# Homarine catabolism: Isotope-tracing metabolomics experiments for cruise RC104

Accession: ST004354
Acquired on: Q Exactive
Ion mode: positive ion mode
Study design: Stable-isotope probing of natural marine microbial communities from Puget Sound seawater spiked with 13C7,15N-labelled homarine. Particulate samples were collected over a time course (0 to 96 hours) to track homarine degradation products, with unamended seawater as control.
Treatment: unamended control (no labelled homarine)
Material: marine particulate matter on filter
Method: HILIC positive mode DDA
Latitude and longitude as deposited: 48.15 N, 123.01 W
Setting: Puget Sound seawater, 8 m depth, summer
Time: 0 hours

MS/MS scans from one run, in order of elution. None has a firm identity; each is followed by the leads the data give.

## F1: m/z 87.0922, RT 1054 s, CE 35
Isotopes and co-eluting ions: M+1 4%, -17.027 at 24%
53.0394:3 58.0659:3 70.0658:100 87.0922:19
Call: C4H11N2+; most likely C4H10N2 as [M+H]+. No structure assigned. (p = 0.85).
Structure candidates for C4H10N2 [M+H]+, most likely first: 2-methylprop-1-ene-1,1-diamine, CC(C)=C(N)N, p=0.11; 1-imino-2-methylpropan-2-amine, CC(C)(N)C=N, p=0.04; but-3-ene-1,1-diamine, C=CCC(N)N, p=0.04; 2-(methylideneamino)propan-2-amine, C=NC(C)(C)N, p=0.04; pyrrolidin-3-amine, NC1CCNC1, p=0.03; not listed, p=0.74
Fragment ions: 70.0658 C4H8N+ (loss of NH3); 87.0922 C4H11N2+ precursor

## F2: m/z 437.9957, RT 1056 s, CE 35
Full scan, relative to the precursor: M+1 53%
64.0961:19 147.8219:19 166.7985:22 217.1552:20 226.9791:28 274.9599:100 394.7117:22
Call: Reads as inorganic or metal-containing ion. (p = 0.65)

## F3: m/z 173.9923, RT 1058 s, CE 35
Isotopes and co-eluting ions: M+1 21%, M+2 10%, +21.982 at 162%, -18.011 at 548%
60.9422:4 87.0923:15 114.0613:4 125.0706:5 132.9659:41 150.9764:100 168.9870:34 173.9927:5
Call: Reads as inorganic or metal-containing ion. (p = 0.80)

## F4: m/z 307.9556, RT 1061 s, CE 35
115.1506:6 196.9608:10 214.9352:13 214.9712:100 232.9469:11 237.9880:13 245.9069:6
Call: Reads as inorganic or metal-containing ion. (p = 0.80)

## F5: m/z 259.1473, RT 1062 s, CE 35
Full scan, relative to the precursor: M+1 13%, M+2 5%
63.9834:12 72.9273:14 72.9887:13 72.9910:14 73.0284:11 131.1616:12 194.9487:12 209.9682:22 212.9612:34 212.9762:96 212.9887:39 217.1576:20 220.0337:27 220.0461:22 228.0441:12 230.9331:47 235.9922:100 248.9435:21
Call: Reads as inorganic or metal-containing ion. A better scan would help confirm this. (p = 0.78)

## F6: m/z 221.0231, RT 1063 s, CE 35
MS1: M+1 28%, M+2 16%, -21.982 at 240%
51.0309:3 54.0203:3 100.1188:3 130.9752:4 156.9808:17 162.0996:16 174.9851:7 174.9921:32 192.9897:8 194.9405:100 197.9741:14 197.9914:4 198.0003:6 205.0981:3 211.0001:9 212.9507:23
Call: Reads as inorganic or metal-containing ion. (p = 0.80)

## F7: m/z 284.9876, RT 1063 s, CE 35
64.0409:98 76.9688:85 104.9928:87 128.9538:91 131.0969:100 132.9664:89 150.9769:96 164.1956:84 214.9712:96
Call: Reads as inorganic or metal-containing ion. A better scan would help confirm this. (p = 0.78)

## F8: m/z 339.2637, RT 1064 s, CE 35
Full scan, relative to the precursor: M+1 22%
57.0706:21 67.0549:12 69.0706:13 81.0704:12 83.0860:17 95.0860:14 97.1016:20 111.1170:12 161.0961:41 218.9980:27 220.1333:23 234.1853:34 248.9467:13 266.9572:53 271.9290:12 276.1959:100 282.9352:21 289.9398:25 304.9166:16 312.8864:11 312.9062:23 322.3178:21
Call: Tentative composition C19H35N2O3+. (p = 0.56).
Fragment ions: 57.0706 C4H9+; 67.0549 C5H7+; 69.0706 C5H9+; 81.0704 C6H9+; 83.0860 C6H11+; 95.0860 C7H11+; 97.1016 C7H13+; 111.1170 C8H15+; 161.0961 C11H13O+ (loss of C8H22N2O2); 234.1853 C15H24NO+ (loss of C4H11NO2); 276.1959 C17H26NO2+ (loss of C2H9NO)

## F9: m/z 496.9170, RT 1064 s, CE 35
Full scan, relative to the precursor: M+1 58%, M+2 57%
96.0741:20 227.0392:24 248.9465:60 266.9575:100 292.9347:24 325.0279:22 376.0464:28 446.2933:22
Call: Reads as inorganic or metal-containing ion. A better scan would help confirm this. (p = 0.78)

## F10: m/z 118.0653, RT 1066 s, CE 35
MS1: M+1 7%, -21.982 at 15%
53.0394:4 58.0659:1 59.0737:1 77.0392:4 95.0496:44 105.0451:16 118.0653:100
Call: Tentative composition C8H8N+.

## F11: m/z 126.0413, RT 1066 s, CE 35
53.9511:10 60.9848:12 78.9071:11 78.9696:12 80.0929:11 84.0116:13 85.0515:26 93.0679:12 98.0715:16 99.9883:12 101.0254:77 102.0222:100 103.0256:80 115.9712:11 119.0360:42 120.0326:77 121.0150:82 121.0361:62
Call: Unknown.

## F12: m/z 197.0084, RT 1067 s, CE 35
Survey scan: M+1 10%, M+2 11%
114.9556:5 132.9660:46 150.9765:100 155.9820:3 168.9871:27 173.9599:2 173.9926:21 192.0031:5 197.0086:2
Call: Reads as inorganic or metal-containing ion. (p = 0.80)

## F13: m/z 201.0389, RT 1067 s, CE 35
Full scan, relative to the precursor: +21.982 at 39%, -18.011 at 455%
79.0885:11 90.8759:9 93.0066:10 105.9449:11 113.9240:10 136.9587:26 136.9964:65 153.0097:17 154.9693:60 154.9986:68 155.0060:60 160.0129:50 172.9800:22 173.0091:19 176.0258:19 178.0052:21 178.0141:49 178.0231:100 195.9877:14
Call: Neutral losses: C2H4 to 173.0091, C2H6O to 154.9986. Low-mass fragments fit 173.0091 C6H5O6+.

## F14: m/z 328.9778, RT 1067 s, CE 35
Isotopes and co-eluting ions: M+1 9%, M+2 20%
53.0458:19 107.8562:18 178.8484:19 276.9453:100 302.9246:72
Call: Reads as inorganic or metal-containing ion. (p = 0.65)

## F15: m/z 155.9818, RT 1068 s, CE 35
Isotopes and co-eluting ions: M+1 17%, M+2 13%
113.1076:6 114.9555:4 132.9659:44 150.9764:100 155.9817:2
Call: Reads as inorganic or metal-containing ion. (p = 0.80)
